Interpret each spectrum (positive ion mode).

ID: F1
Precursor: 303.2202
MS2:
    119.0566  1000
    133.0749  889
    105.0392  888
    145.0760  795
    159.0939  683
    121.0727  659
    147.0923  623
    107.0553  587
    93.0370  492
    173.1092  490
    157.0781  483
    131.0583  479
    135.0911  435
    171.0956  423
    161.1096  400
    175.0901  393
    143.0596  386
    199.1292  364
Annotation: Not annotated. RT 3.7 min.

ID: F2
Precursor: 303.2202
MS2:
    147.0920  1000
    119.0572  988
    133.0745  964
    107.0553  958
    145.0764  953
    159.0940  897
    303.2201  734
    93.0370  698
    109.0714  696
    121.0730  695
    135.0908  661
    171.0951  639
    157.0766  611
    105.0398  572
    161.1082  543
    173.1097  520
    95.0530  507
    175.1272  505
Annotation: By mass alone: 157.0766 C10H9N2+, 147.0920 C9H11N2+, 145.0764 C9H9N2+. RT 3.7 min.

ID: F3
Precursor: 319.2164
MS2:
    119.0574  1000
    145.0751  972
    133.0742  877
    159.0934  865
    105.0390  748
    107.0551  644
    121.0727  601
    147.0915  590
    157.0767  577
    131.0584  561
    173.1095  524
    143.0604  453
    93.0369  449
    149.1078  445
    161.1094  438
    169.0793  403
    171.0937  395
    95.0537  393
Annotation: By mass alone: 149.1078 C9H13N2+, 147.0915 C9H11N2+, 143.0604 C9H7N2+. RT 3.7 min.

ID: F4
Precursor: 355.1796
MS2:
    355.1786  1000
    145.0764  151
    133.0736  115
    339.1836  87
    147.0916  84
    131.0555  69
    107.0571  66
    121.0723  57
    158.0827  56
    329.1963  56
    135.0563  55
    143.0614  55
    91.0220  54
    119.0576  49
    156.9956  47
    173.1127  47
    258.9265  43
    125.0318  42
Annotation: By mass alone: 147.0916 C9H11N2+, 145.0764 C9H9N2+. RT 3.6 min.

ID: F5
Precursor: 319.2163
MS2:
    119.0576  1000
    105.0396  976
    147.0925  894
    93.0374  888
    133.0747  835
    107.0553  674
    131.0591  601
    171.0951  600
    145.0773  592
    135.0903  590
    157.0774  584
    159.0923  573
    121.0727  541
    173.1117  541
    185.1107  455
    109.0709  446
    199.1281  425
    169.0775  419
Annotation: No annotation. RT 3.7 min.

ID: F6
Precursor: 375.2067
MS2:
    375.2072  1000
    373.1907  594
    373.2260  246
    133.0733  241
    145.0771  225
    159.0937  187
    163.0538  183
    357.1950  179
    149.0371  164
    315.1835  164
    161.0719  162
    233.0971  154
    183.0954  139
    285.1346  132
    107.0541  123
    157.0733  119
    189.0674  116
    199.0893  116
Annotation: Neutral losses: H2O to 357.1950. RT 3.6 min.

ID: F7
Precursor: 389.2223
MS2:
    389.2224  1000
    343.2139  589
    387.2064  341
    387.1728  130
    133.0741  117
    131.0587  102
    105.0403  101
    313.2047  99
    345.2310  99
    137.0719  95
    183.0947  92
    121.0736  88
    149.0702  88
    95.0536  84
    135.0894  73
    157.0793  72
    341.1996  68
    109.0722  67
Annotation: Neutral losses: CO2 to 345.2310. RT 3.6 min.

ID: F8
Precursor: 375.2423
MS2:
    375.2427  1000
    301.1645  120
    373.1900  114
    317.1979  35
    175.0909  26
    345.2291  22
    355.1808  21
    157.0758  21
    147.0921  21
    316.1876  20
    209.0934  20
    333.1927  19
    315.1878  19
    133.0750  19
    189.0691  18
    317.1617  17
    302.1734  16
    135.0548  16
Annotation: By mass alone: 157.0758 C10H9N2+, 147.0921 C9H11N2+. RT 3.7 min.

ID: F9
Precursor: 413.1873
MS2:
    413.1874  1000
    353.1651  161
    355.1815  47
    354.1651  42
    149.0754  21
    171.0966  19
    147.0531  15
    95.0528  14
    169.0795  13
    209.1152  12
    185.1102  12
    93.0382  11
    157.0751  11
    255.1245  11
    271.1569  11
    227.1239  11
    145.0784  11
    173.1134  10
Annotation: Neutral losses: C2H4O2 to 353.1651. RT 3.6 min.

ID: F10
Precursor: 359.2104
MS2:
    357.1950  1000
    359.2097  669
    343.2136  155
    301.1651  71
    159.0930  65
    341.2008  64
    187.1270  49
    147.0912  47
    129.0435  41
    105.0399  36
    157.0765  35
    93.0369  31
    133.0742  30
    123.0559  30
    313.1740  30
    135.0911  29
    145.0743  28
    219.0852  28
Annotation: Tentative formulas, best first: C17H32N2O4P+, score 0.12. RT 3.7 min.

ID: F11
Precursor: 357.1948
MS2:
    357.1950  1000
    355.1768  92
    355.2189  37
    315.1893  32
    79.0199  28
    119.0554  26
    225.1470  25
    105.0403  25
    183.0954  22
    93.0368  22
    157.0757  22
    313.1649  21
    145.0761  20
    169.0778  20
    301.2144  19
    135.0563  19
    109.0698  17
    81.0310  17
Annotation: By mass alone: 157.0757 C10H9N2+, 145.0761 C9H9N2+. RT 3.7 min.

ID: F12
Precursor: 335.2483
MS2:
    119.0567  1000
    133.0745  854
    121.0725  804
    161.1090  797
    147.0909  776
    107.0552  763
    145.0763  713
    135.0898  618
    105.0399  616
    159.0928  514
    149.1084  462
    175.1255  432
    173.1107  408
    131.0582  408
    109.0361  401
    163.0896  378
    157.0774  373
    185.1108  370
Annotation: By mass alone: 145.0763 C9H9N2+. RT 3.8 min.

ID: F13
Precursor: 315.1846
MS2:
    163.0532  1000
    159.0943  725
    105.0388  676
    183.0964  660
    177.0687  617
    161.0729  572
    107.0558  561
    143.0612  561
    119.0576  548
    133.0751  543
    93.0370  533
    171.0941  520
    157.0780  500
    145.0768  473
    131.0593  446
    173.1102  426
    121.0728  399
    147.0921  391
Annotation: By mass alone: 147.0921 C9H11N2+. RT 3.6 min.

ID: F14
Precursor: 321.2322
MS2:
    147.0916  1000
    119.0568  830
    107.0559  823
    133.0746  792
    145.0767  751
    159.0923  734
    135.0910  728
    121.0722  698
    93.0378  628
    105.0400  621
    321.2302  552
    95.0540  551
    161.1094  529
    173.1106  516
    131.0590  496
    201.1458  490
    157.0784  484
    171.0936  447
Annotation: By mass alone: 147.0916 C9H11N2+. Tentative formulas, best first: C14H33N4O2S+, score 0.21. RT 3.9 min.

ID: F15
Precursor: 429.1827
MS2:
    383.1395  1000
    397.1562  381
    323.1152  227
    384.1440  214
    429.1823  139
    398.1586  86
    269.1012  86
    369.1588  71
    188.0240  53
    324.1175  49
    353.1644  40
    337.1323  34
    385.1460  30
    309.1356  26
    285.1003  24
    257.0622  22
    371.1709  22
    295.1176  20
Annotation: Neutral losses: CH4O to 397.1562, C2H6O to 383.1395. RT 3.7 min.

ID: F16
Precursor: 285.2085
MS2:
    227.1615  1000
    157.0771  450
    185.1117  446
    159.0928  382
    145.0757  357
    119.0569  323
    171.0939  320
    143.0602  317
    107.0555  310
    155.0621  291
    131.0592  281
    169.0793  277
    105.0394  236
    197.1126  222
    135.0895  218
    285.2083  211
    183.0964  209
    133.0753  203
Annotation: By mass alone: 145.0757 C9H9N2+, 143.0602 C9H7N2+. RT 3.6 min.

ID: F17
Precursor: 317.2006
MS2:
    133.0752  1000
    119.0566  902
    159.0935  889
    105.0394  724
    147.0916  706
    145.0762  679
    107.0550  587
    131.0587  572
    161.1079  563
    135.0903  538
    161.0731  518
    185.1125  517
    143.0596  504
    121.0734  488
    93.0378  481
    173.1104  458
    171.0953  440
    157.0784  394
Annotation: By mass alone: 147.0916 C9H11N2+, 145.0762 C9H9N2+. RT 3.7 min.

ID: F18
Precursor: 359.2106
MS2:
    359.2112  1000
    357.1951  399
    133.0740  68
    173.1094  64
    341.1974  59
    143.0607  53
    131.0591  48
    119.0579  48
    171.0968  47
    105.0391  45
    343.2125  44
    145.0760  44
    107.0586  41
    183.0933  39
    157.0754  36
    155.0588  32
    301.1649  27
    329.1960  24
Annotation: Best ion formula, uncertain: C22H28N2NaO+. This ion alone may not settle the call. RT 3.6 min.

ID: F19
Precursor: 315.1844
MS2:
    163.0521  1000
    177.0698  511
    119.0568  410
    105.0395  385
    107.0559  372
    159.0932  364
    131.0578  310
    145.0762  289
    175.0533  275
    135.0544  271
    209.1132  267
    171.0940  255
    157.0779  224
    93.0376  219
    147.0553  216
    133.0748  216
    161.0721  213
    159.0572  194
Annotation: By mass alone: 145.0762 C9H9N2+. RT 3.8 min.

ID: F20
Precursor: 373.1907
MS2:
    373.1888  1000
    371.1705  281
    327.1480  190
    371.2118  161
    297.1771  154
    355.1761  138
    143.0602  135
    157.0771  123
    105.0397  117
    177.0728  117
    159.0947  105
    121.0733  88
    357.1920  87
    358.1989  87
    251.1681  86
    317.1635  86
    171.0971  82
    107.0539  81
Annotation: Neutral losses: C2H6O to 327.1480. By mass alone: 143.0602 C9H7N2+. RT 3.5 min.

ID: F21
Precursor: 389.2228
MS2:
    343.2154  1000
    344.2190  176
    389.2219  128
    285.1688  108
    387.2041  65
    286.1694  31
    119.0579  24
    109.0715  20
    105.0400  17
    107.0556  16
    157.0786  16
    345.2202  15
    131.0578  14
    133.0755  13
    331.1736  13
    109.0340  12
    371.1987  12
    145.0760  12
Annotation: Neutral losses: CH2O2 to 343.2154. Tentative formulas, best first: C17H33N4O4S+, score 0.11. RT 3.8 min.

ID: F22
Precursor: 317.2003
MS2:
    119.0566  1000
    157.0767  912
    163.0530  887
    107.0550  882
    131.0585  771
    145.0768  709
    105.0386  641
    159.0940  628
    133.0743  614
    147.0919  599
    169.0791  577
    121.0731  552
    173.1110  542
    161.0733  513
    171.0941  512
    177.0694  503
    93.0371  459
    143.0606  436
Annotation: By mass alone: 147.0919 C9H11N2+, 143.0606 C9H7N2+. RT 3.8 min.

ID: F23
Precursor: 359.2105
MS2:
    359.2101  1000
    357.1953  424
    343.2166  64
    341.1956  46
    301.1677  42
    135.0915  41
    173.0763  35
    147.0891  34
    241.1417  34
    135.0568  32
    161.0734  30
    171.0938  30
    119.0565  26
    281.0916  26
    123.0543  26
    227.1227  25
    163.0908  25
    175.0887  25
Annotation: Best ion formula, uncertain: C22H28N2NaO+. This ion alone may not settle the call. RT 3.6 min.

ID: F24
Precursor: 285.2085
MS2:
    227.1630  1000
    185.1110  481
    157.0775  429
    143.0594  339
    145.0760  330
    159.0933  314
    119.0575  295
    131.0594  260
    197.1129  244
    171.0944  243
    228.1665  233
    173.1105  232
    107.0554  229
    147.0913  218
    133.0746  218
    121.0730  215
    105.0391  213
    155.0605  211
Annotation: By mass alone: 147.0913 C9H11N2+, 145.0760 C9H9N2+. RT 3.6 min.

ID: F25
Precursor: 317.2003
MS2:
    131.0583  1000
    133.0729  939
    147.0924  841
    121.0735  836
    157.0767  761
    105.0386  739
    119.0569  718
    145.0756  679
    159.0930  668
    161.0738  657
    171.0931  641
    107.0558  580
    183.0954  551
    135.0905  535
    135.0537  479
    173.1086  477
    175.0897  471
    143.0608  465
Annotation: By mass alone: 145.0756 C9H9N2+, 143.0608 C9H7N2+. RT 3.6 min.

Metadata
Acquired on: maXis
Preparation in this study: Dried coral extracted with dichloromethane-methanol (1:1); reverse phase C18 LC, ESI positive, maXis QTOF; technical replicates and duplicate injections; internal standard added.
Extract: dichloromethane-methanol (1:1)
Material: cembrane diterpene reference compounds
Run type: standard
Method: C18 reverse phase, ESI positive, maXis
Project: Sarcophyton coral samples from Palau
